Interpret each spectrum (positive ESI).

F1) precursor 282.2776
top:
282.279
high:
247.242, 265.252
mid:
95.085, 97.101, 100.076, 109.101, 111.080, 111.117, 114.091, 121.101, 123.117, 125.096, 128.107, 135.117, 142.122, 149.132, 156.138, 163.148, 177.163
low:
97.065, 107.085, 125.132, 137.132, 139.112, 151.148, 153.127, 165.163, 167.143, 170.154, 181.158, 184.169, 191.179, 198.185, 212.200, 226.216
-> Tentatively the lipid FA 18:1 amide (C18H35NO, [M+H]+). Estimated probability 0.53. Retention 0.0 min.
Peak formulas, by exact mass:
  282.279 = precursor
  265.252 = C18H33O+
  247.242 = C18H31+
  226.216 = C14H28NO+
  212.200 = C13H26NO+
  198.185 = C12H24NO+
  184.169 = C11H22NO+
  181.158 = C12H21O+
  170.154 = C10H20NO+
  167.143 = C11H19O+
  165.163 = C12H21+
  156.138 = C9H18NO+
  153.127 = C10H17O+
  151.148 = C11H19+
  149.132 = C11H17+
  142.122 = C8H16NO+
  139.112 = C9H15O+
  137.132 = C10H17+
  135.117 = C10H15+
  128.107 = C7H14NO+
  125.132 = C9H17+
  125.096 = C8H13O+
  123.117 = C9H15+
  121.101 = C9H13+
  114.091 = C6H12NO+
  111.117 = C8H15+
  111.080 = C7H11O+
  109.101 = C8H13+
  107.085 = C8H11+
  100.076 = C5H10NO+
  97.101 = C7H13+
  97.065 = C6H9O+
  95.085 = C7H11+

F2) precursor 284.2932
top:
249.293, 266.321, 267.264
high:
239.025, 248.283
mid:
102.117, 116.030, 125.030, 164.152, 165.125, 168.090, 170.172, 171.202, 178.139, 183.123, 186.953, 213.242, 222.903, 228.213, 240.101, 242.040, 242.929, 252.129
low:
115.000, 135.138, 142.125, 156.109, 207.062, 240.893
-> Best ion formula, uncertain: C18H38NO+. Retention 0.1 min.

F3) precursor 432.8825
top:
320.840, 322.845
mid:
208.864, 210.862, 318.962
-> Likely inorganic or metal-containing ion. Estimated probability 0.80. Retention 0.1 min.

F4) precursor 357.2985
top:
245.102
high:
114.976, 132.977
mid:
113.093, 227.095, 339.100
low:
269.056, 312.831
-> Best ion formula, uncertain: C21H41O4+. A better scan would help confirm this. Some main peaks are unassigned, so the spectrum may be mixed. Retention 0.2 min.

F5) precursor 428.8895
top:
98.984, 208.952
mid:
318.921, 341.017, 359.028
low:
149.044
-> [M+H]+ of C9H15Cl6O4P; probably Tris(1,3-dichloro-2-propyl) phosphate, O=P(OC(CCl)CCl)(OC(CCl)CCl)OC(CCl)CCl or a near isomer. Estimated probability 0.77. Retention 0.2 min.
Peak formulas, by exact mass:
  208.952 = C3H8Cl2O4P+
Candidates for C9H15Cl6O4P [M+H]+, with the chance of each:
  Tris(1,3-dichloro-2-propyl) phosphate, O=P(OC(CCl)CCl)(OC(CCl)CCl)OC(CCl)CCl: 40%
  none of these: 60%

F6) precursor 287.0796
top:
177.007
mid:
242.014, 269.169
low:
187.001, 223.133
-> Best ion formula, uncertain: C10H15N4O4S+. A better scan would help confirm this. Estimated probability 0.69. Retention 0.3 min.

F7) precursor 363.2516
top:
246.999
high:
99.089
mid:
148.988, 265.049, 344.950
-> Best ion formula, uncertain: C22H35O4+. A better scan would help confirm this. Some main peaks are unassigned, so the spectrum may be mixed. Retention 0.3 min.

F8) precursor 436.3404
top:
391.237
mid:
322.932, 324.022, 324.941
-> Best ion formula, uncertain: C26H46NO4+. A better scan would help confirm this. Some main peaks are unassigned, so the spectrum may be mixed. Retention 0.3 min.

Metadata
Organism: Mus musculus
Mass spectrometer: LTQ Orbitrap Velos
Sample: strain: C57BL/6J; time: 4 days; method: LC-MS/MS lipidomics, positive mode, C18 150 mm; material: brain cortex; treatment: wild-type West Nile virus; extract: MPLEx chloroform/methanol, lipid phase
Title: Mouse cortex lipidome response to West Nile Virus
Tags: omics, lipidomics, WNV
